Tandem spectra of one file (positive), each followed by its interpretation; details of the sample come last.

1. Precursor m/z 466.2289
pk 87.0442 54.9 [C4H7O2+]
pk 105.0547 12.5 [C4H9O3+]
pk 155.0704 100.0 [C8H11O3+]
pk 173.0811 37.5 [C8H13O4+]
pk 191.0916 18.7 [C8H15O5+]
pk 241.1067 11.5 [C12H17O5+]
pk 259.1175 34.4 [C12H19O6+]
pk 277.1278 15.4 [C12H21O7+]
pk 345.1548 6.3 [C16H25O8+]
pk 363.1646 4.9 [C16H27O9+]
pk 431.2146 4.4
pk 447.3476 5.1
Annotation?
Likely CC(O)CC(=O)OC(C)CC(=O)OC(C)CC(=O)OC(C)CC(=O)OC(C)CC(=O)O (C20H32O11, [M+NH4]+). Likely class: Carboxylic acids and derivatives. Retention 7.2 min.
Possible structures for C20H32O11 [M+NH4]+ (probability): CC(O)CC(=O)OC(C)CC(=O)OC(C)CC(=O)OC(C)CC(=O)OC(C)CC(=O)O (0.72); not listed (0.28)

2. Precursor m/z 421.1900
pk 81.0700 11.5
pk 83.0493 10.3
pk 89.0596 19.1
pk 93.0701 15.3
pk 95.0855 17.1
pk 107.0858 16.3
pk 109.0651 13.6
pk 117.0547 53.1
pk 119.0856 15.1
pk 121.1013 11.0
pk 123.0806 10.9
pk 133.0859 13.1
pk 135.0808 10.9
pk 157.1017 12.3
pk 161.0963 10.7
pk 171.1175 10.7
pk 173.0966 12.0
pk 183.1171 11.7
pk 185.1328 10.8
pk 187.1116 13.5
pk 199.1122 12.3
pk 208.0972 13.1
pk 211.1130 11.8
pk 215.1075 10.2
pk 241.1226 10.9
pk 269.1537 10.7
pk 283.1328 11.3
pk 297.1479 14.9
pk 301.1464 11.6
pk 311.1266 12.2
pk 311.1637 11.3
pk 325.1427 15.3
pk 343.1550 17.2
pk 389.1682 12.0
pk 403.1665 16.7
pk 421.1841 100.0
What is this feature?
Small ions: 171.1175 C13H15+, 157.1017 C12H13+, 135.0808 C9H11O+, 133.0859 C6H13O3+, 123.0806 C8H11O+, 121.1013 C9H13+, 119.0856 C9H11+, 117.0547 C5H9O3+, 109.0651 C7H9O+, 107.0858 C8H11+, 95.0855 C7H11+, 93.0701 C7H9+, 89.0596 C4H9O2+, 83.0493 C5H7O+, 81.0700 C6H9+. Often a marker: 133.0859 (polyethylene glycol unit), 89.0596 (polyethylene glycol unit); isomers are possible. Ranked ion formulas (unconfirmed): C21H30N2O5P+ (86% of fragment height). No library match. Retention 7.3 min.

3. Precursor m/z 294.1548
pk 101.0234 9.3 [C4H5O3+]
pk 119.0340 6.6 [C4H7O4+]
pk 129.0183 93.4 [C5H5O4+]
pk 143.0340 100.0 [C6H7O4+]
pk 171.0290 6.5
pk 175.0603 7.8 [C7H11O5+]
pk 185.0810 91.1 [C9H13O4+]
pk 217.1073 32.1 [C10H17O5+ loss of C2H7NO2]
Annotation?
Tentatively CCCCOC(=O)CC(O)(CC(=O)OC)C(=O)OC (C12H20O7, [M+NH4]+). Likely class: Carboxylic acids and derivatives. Retention 7.2 min.
Possible structures for C12H20O7 [M+NH4]+ (probability): CCCCOC(=O)CC(O)(CC(=O)OC)C(=O)OC (0.64); not listed (0.36)

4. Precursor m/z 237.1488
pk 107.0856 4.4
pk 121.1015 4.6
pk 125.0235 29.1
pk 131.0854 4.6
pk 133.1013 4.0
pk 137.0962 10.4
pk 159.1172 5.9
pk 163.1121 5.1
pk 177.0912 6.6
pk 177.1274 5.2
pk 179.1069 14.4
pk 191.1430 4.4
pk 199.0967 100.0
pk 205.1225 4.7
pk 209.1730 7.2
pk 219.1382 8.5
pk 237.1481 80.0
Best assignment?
Ion C14H21O3+, likely [M+H]+ of C14H20O3; structure open. Retention 7.2 min.

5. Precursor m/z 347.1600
pk 81.0701 8.4 [C6H9+]
pk 83.0494 7.5 [C5H7O+]
pk 93.0696 7.4 [C7H9+]
pk 95.0856 9.3 [C7H11+]
pk 105.0702 10.4 [C8H9+]
pk 107.0856 10.6 [C8H11+]
pk 109.0648 8.2 [C7H9O+]
pk 119.0857 8.9 [C9H11+]
pk 129.0182 12.9 [C5H5O4+]
pk 131.0854 8.0 [C10H11+]
pk 133.1015 8.1 [C10H13+]
pk 135.0807 11.6 [C9H11O+]
pk 157.1012 10.5 [C12H13+]
pk 159.1171 9.3 [C12H15+]
pk 173.0962 7.8 [C12H13O+]
pk 183.1173 8.4 [C14H15+]
pk 187.1115 8.5 [C13H15O+]
pk 195.1167 8.3 [C15H15+]
pk 199.1119 10.8 [C14H15O+]
pk 209.1335 8.3 [C16H17+]
pk 213.1269 11.2 [C15H17O+]
pk 227.1175 8.0 [C14H15N2O+]
pk 241.0974 19.9 [C14H13N2O2+]
pk 241.1224 8.0 [C16H17O2+]
pk 255.1136 100.0 [C15H15N2O2+ loss of C3H8O3]
pk 255.1384 11.3 [C17H19O2+ loss of CH4N2O3]
pk 269.1541 13.7
pk 283.1076 90.7 [C16H15N2O3+ loss of C2H8O2]
pk 283.1682 12.2
pk 287.1643 12.7
pk 301.1167 17.4
pk 301.1772 12.4
pk 311.1639 10.3
pk 315.1328 42.2
pk 329.1389 7.3
pk 329.1752 26.7
Best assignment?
Ion C18H23N2O5+, likely [M+H]+ of C18H22N2O5; structure open. Retention 7.2 min.

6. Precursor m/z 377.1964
pk 81.0702 26.0 [C6H9+]
pk 83.0494 26.1 [C5H7O+]
pk 105.0700 32.7 [C8H9+]
pk 107.0857 29.6 [C8H11+]
pk 109.0649 29.7 [C7H9O+]
pk 111.0442 42.0 [C6H7O2+]
pk 119.0857 34.2 [C9H11+]
pk 133.1013 27.3 [C10H13+]
pk 143.0862 28.6 [C11H11+]
pk 145.1012 32.1 [C11H13+]
pk 157.1013 32.1 [C12H13+]
pk 159.1169 26.8 [C12H15+]
pk 171.1170 33.3 [C13H15+]
pk 183.1169 28.9 [C14H15+]
pk 197.1325 32.6 [C15H17+]
pk 211.1122 30.3 [C15H15O+]
pk 225.1278 34.1 [C16H17O+]
pk 229.1230 25.4 [C15H17O2+]
pk 239.1433 27.0 [C17H19O+]
pk 243.1398 29.7
pk 253.1233 29.7
pk 257.1552 25.6
pk 267.1382 36.5 [C18H19O2+]
pk 271.1335 29.9 [C17H19O3+]
pk 281.1529 25.9
pk 285.1486 37.9 [C18H21O3+ loss of C3H8O3]
pk 299.1642 36.2 [C19H23O3+ loss of C2H6O3]
pk 313.1798 31.4 [C20H25O3+ loss of CH2O2 + H2O]
pk 317.1337 26.3
pk 327.1594 35.1 [C20H23O4+ loss of CH6O2]
pk 331.1537 36.1 [C19H23O5+ loss of C2H6O]
pk 331.1907 27.4 [C20H27O4+ loss of CH2O2]
pk 341.1754 32.4 [C21H25O4+ loss of 2 H2O]
pk 359.1440 35.4
pk 359.1880 51.0
pk 377.1956 100.0 [C21H29O6+ precursor]
Which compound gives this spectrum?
Ion C21H29O6+, likely [M+H]+ of C21H28O6; structure open. Retention 7.3 min.

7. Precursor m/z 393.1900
pk 81.0702 33.5 [C6H9+]
pk 95.0492 31.7 [C6H7O+]
pk 107.0856 46.4 [C8H11+]
pk 119.0858 37.4 [C9H11+]
pk 121.1012 43.4 [C9H13+]
pk 123.0806 35.5 [C8H11O+]
pk 133.1015 37.4 [C10H13+]
pk 135.0808 32.4 [C9H11O+]
pk 157.1016 42.1 [C12H13+]
pk 159.1169 32.1 [C12H15+]
pk 161.0967 46.2 [C11H13O+]
pk 171.1163 36.2 [C13H15+]
pk 173.0962 33.7 [C12H13O+]
pk 175.1121 31.2 [C12H15O+]
pk 183.1174 32.4 [C14H15+]
pk 185.1330 32.7 [C14H17+]
pk 199.1118 36.5 [C14H15O+]
pk 209.1331 31.4 [C16H17+]
pk 213.1279 38.2 [C15H17O+]
pk 227.1433 35.2 [C16H19O+]
pk 237.1280 31.8
pk 241.1229 40.8 [C16H17O2+]
pk 255.1385 44.8 [C17H19O2+]
pk 269.1172 30.9
pk 269.1537 55.2 [C18H21O2+]
pk 287.1644 33.2 [C18H23O3+]
pk 297.1488 48.4 [C19H21O3+ loss of C2H8O4]
pk 301.1442 35.5 [C18H21O4+ loss of C3H8O3]
pk 315.1589 45.7 [C19H23O4+ loss of C2H6O3]
pk 329.1749 42.0 [C20H25O4+ loss of CH2O2 + H2O]
pk 333.1703 33.2 [C19H25O5+ loss of C2H4O2]
pk 343.1547 42.8 [C20H23O5+ loss of CH6O2]
pk 357.1700 43.4 [C21H25O5+ loss of 2 H2O]
pk 361.1660 47.5 [C20H25O6+ loss of CH4O]
pk 375.1814 88.5 [C21H27O6+ loss of H2O]
pk 393.1906 100.0 [C21H29O7+ precursor]
Identity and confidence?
Ion C21H29O7+, likely [M+H]+ of C21H28O7; structure open. Retention 7.3 min.

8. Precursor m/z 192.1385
pk 100.0758 15.7 [C5H10NO+ loss of C7H8]
pk 119.0493 73.0 [C8H7O+ loss of C4H11N]
pk 192.1384 100.0 [C12H18NO+ precursor]
Annotation?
Tentatively DEET, CCN(CC)C(=O)c1cccc(C)c1 (C12H17NO, [M+H]+). Likely class: Benzene and substituted derivatives. Retention 7.4 min.
Possible structures for C12H17NO [M+H]+ (probability): DEET, CCN(CC)C(=O)c1cccc(C)c1 (0.52); not listed (0.48)

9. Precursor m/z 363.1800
pk 81.0702 17.8 [C6H9+]
pk 95.0857 19.5 [C7H11+]
pk 105.0702 19.0 [C8H9+]
pk 107.0855 31.9 [C8H11+]
pk 109.0652 20.2 [C7H9O+]
pk 119.0856 22.0 [C9H11+]
pk 123.0807 18.4 [C8H11O+]
pk 135.0805 23.8 [C9H11O+]
pk 145.1015 21.2 [C11H13+]
pk 157.1013 25.1 [C12H13+]
pk 159.1166 19.3 [C12H15+]
pk 161.0963 19.1 [C11H13O+]
pk 169.1016 18.2 [C13H13+]
pk 171.1172 25.1 [C13H15+]
pk 173.0963 24.6 [C12H13O+]
pk 183.1172 19.4 [C14H15+]
pk 211.1486 20.3 [C16H19+]
pk 215.1066 21.5 [C14H15O2+]
pk 225.1280 21.3 [C16H17O+]
pk 239.1436 22.4 [C17H19O+]
pk 243.1380 31.0 [C16H19O2+]
pk 253.1227 21.5 [C17H17O2+]
pk 257.0922 31.9
pk 257.1530 22.4 [C17H21O2+]
pk 267.1384 27.1 [C18H19O2+ loss of C2H8O4]
pk 271.1695 26.4 [C18H23O2+ loss of C2H4O4]
pk 285.1486 40.5 [C18H21O3+ loss of C2H6O3]
pk 299.1022 52.8
pk 299.1643 37.3 [C19H23O3+ loss of CH2O2 + H2O]
pk 303.1585 22.6 [C18H23O4+ loss of C2H4O2]
pk 313.1433 19.8 [C19H21O4+ loss of CH6O2]
pk 317.1752 36.8 [C19H25O4+ loss of CH2O2]
pk 327.1590 24.2 [C20H23O4+ loss of 2 H2O]
pk 331.1248 51.8
pk 345.1698 62.8 [C20H25O5+ loss of H2O]
pk 363.1800 100.0 [C20H27O6+ precursor]
Which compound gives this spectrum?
Ion C20H27O6+, likely [M+H]+ of C20H26O6; structure open. Retention 7.3 min.

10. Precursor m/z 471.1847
pk 171.0654 2.2 [C8H11O4+]
pk 195.0630 27.6 [C8H12NaO4+]
pk 213.0736 18.1 [C8H14NaO5+]
pk 281.0995 47.2 [C12H18NaO6+]
pk 299.1100 28.4 [C12H20NaO7+]
pk 367.1368 18.0 [C16H24NaO8+]
pk 385.1473 16.2 [C16H26NaO9+ loss of C4H6O2]
pk 471.1841 100.0 [C20H32NaO11+ precursor]
What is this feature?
Likely CC(O)CC(=O)OC(C)CC(=O)OC(C)CC(=O)OC(C)CC(=O)OC(C)CC(=O)O (C20H32O11, [M+Na]+). Likely class: Carboxylic acids and derivatives. Retention 7.2 min.
Possible structures for C20H32O11 [M+Na]+ (probability): CC(O)CC(=O)OC(C)CC(=O)OC(C)CC(=O)OC(C)CC(=O)OC(C)CC(=O)O (0.78); not listed (0.22)

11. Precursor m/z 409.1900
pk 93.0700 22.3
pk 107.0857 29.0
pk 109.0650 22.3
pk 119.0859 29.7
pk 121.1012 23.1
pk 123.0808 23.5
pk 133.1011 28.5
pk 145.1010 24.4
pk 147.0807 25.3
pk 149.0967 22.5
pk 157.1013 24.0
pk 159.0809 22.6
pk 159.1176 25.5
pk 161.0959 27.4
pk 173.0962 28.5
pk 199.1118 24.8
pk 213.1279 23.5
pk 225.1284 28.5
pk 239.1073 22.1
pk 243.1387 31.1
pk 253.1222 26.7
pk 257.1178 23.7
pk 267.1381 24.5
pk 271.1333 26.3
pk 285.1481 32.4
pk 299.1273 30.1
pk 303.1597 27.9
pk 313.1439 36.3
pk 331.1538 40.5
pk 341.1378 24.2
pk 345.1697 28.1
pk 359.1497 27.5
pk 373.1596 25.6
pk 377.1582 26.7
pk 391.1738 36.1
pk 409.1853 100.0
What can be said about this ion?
Probably not a sample metabolite as such: calcium adduct ion, CaC17H36NO5Cl+. Retention 7.2 min.

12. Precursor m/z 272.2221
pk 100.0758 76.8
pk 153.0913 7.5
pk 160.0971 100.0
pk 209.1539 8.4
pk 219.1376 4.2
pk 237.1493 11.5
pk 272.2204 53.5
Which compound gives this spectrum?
Ranked ion formulas (unconfirmed): C15H30NO3+ (66% of fragment height). Top candidate: [M+H]+ of C15H29NO3. Under C15H30NO3+: peaks explained: 209.1539 C13H21O2+, 160.0971 C7H14NO3+, 100.0758 C5H10NO+. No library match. Retention 7.2 min.

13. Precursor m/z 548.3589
pk 81.0702 8.1 [C6H9+]
pk 85.0653 3.0 [C5H9O+]
pk 87.0445 4.2 [C4H7O2+]
pk 89.0601 11.6
pk 93.0701 5.0 [C7H9+]
pk 95.0492 9.3 [C6H7O+]
pk 95.0861 4.7 [C7H11+]
pk 99.0443 6.9 [C5H7O2+]
pk 105.0704 3.0 [C8H9+]
pk 107.0858 4.5 [C8H11+]
pk 109.0652 7.8 [C7H9O+]
pk 109.1013 3.4 [C8H13+]
pk 111.0445 3.6 [C6H7O2+]
pk 119.0862 3.9 [C9H11+]
pk 121.1017 11.3 [C9H13+]
pk 125.0602 4.6 [C7H9O2+]
pk 128.1070 6.6
pk 131.0860 3.4 [C10H11+]
pk 135.0806 3.4 [C9H11O+]
pk 141.0556 4.1 [C7H9O3+]
pk 145.1019 4.2 [C11H13+]
pk 153.0551 3.2 [C8H9O3+]
pk 157.1019 5.0 [C12H13+]
pk 163.0760 4.0 [C10H11O2+]
pk 167.0707 4.4 [C9H11O3+]
pk 175.0765 3.7 [C11H11O2+]
pk 179.1067 3.1 [C11H15O2+]
pk 181.0863 4.1 [C10H13O3+]
pk 183.1171 3.1 [C14H15+]
pk 185.0963 3.3 [C13H13O+]
pk 189.0920 4.3 [C12H13O2+]
pk 205.0874 3.2
pk 205.1959 10.3 [C15H25+]
pk 447.3484 4.7 [C28H47O4+]
pk 530.3538 3.3
pk 548.3611 100.0 [C31H50NO7+ precursor]
Annotation?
Ion formula C31H50NO7+; adduct and structure open. This scan alone may not settle the call. Retention 7.2 min.

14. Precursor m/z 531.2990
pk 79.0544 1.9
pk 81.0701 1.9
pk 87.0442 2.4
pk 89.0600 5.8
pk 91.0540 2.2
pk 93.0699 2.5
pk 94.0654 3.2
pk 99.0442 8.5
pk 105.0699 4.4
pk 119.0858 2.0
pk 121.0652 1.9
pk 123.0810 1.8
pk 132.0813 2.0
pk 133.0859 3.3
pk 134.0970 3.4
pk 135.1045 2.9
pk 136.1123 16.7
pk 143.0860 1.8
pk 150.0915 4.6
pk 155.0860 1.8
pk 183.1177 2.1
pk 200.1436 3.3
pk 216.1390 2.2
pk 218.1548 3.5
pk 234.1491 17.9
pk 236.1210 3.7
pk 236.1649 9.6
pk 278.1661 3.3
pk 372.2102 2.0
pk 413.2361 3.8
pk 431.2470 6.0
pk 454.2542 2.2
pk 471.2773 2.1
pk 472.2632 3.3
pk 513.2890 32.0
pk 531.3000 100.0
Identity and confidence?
Precursor loses H2O to 513.2890. Small ions: 155.0860 C12H11+, 150.0915 C9H12NO+, 143.0860 C11H11+, 136.1123 C9H14N+, 134.0970 C9H12N+, 133.0859 C6H13O3+, 132.0813 C9H10N+, 123.0810 C8H11O+, 121.0652 C8H9O+, 119.0858 C9H11+, 105.0699 C8H9+, 99.0442 C5H7O2+, 94.0654 C6H8N+, 93.0699 C7H9+, 91.0540 C7H7+, 89.0600 C4H9O2+, 87.0442 C4H7O2+, 81.0701 C6H9+, 79.0544 C6H7+. Often a marker: 89.0600 (polyethylene glycol unit); isomers are possible. No formula scored well. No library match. Retention 7.3 min.

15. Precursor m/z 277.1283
pk 101.0234 13.3 [C4H5O3+]
pk 119.0341 11.9 [C4H7O4+]
pk 129.0184 100.0 [C5H5O4+]
pk 139.0028 6.3
pk 143.0341 77.7 [C6H7O4+]
pk 157.0499 4.4 [C7H9O4+]
pk 157.1013 4.3
pk 185.0811 52.8 [C9H13O4+ loss of C3H8O3]
pk 231.1386 4.8
pk 246.1420 6.0
pk 259.1332 4.9
Which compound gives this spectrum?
[M+H]+ of C12H20O7; a weak lead is CCCCOC(=O)CC(O)(CC(=O)OC)C(=O)OC or something close to it. Likely class: Carboxylic acids and derivatives. Retention 7.2 min.
Possible structures for C12H20O7 [M+H]+ (probability): CCCCOC(=O)CC(O)(CC(=O)OC)C(=O)OC (0.27); not listed (0.73)

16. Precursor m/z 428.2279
pk 89.0598 63.3 [C4H9O2+]
pk 93.0699 32.8 [C7H9+]
pk 119.0858 31.4 [C9H11+]
pk 123.0805 32.5 [C8H11O+]
pk 217.1227 35.8 [C14H17O2+]
pk 245.1171 44.7
pk 255.1382 38.2
pk 259.1332 36.9
pk 269.1537 31.8 [C18H21O2+]
pk 273.1158 31.1
pk 273.1488 44.0
pk 283.1330 36.9 [C18H19O3+]
pk 287.1643 42.5 [C18H23O3+]
pk 297.1490 33.3 [C19H21O3+]
pk 301.1436 54.7 [C18H21O4+]
pk 305.1380 32.2
pk 315.1589 71.4 [C19H23O4+]
pk 319.1540 40.8 [C18H23O5+]
pk 329.1446 31.1
pk 329.1705 34.6
pk 333.1329 45.0 [C18H21O6+ loss of C3H13NO2]
pk 333.1703 74.2 [C19H25O5+ loss of C2H9NO3]
pk 343.1544 56.6 [C20H23O5+ loss of CH11NO3]
pk 347.1489 35.5 [C19H23O6+ loss of C2H11NO2]
pk 347.1858 56.9 [C20H27O5+ loss of CH7NO3]
pk 351.1802 35.5 [C19H27O6+ loss of C2H7NO2]
pk 361.1648 98.2 [C20H25O6+ loss of CH9NO2]
pk 365.1562 35.4
pk 365.2006 37.1
pk 375.1805 52.6 [C21H27O6+ loss of 2 H2O + NH3]
pk 379.1775 87.0
pk 393.1527 45.2
pk 393.1953 100.0
pk 411.1533 32.7
pk 411.2115 38.3
pk 428.2241 37.4 [C21H34NO8+ precursor]
Identity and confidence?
Ion C21H34NO8+, likely [M+NH4]+ of C21H30O8; structure open. Retention 7.4 min.

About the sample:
Source given for the study: environmental samples
Acquired on: Q Exactive
Study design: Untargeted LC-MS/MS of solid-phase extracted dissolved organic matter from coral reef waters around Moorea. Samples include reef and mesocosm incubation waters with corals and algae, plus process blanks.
Setting: coral reef, Moorea
Extract: solid-phase extraction (PPL)
Material: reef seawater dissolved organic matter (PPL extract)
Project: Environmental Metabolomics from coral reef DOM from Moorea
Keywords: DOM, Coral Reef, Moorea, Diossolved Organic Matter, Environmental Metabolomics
